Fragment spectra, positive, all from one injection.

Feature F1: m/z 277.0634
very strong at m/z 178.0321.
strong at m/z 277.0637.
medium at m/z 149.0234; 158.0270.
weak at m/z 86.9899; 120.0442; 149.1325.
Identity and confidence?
C13H13N2O3S+; most likely C13H12N2O3S as [M+H]+. No structure assigned. Estimated probability 0.77. Eluted at 4.1 min.
Annotated peaks: 277.0637 C13H13N2O3S+ precursor | 178.0321 C9H8NOS+ | 158.0270 C6H8NO2S+ | 149.0234 C8H5O3+

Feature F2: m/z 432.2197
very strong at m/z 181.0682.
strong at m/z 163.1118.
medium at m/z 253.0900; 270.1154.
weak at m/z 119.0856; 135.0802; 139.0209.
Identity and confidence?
C24H34NO4S+; most likely C24H33NO4S as [M+H]+. No structure assigned. Estimated probability 0.87. Eluted at 3.8 min.
Annotated peaks: 270.1154 C13H20NO3S+ | 253.0900 C13H17O3S+ | 181.0682 C10H13OS+ | 163.1118 C11H15O+

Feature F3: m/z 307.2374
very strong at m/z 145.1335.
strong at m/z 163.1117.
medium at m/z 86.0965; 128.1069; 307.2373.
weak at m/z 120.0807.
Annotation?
C18H31N2O2+; most likely C18H30N2O2 as [M+H]+. No structure assigned. Estimated probability 0.82. Eluted at 2.7 min.
Ranked candidates for C18H30N2O2 [M+H]+: CC(C)C(NCc1cccc(C(C)(C)C)c1O)C(=O)N(C)C 42% | other 58%
Annotated peaks: 307.2373 C18H31N2O2+ precursor | 163.1117 C11H15O+ | 145.1335 C7H17N2O+ | 128.1069 C7H14NO+ | 86.0965 C5H12N+

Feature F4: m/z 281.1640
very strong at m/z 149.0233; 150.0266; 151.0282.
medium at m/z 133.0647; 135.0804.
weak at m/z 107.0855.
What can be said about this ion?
Ion formula probably C16H23O4+. What was isolated is the M+2 isotope of that ion. Eluted at 5.5 min.

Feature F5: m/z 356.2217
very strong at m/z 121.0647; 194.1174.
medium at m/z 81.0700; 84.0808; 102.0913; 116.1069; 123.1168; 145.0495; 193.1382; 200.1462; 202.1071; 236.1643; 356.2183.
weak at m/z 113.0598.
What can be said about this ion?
Ion formula probably C22H30NO3+. Estimated probability 0.81. Eluted at 3.3 min.
Annotated peaks: 356.2183 C22H30NO3+ precursor | 236.1643 C14H22NO2+ | 194.1174 C11H16NO2+ | 123.1168 C9H15+ | 121.0647 C8H9O+ | 116.1069 C6H14NO+ | 102.0913 C5H12NO+ | 84.0808 C5H10N+ | 81.0700 C6H9+

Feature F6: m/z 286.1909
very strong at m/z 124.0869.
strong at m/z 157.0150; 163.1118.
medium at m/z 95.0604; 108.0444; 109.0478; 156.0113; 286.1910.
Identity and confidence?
C17H24N3O+; most likely C17H23N3O as [M+H]+. No structure assigned. Estimated probability 0.86. Eluted at 2.3 min.
Annotated peaks: 286.1910 C17H24N3O+ precursor | 163.1118 C11H15O+ | 124.0869 C6H10N3+ | 108.0444 C6H6NO+ | 95.0604 C5H7N2+

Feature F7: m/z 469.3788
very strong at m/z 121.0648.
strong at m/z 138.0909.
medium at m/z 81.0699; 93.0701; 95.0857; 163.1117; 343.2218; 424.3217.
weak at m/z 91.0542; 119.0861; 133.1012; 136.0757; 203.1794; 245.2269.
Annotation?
C30H49N2O2+; most likely C30H45NO2 as [M+NH4]+. No structure assigned. Class: Phenols. Estimated probability 0.81. Eluted at 6.2 min.
Annotated peaks: 424.3217 C28H42NO2+ | 203.1794 C15H23+ | 163.1117 C11H15O+ | 138.0909 C8H12NO+ | 136.0757 C8H10NO+ | 133.1012 C10H13+ | 121.0648 C8H9O+ | 119.0861 C9H11+ | 95.0857 C7H11+ | 93.0701 C7H9+ | 91.0542 C7H7+ | 81.0699 C6H9+

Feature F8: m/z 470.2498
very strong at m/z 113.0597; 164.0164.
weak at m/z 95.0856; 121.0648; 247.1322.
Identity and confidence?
Ion formula probably C25H37NNaO6+. Another ion of the same compound would help confirm this. Estimated probability 0.70. Eluted at 6.1 min.
Annotated peaks: 247.1322 C15H19O3+ | 164.0164 C2H7NNaO6+ | 121.0648 C8H9O+ | 113.0597 C6H9O2+

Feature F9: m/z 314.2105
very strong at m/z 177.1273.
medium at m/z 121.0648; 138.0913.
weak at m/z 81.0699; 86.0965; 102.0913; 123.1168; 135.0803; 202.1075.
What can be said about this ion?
C20H28NO2+; most likely C20H27NO2 as [M+H]+. No structure assigned. Estimated probability 0.70. Eluted at 3.2 min.
Annotated peaks: 177.1273 C12H17O+ | 138.0913 C8H12NO+ | 123.1168 C9H15+ | 121.0648 C8H9O+

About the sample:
Organism: Homo sapiens
Acquired on: Q Exactive
Method: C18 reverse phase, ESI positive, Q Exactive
Extract: methanol-water (1:1)
Material: tooth powder
Clinical group: no disease reported
Data set: phase2 1000 teeth
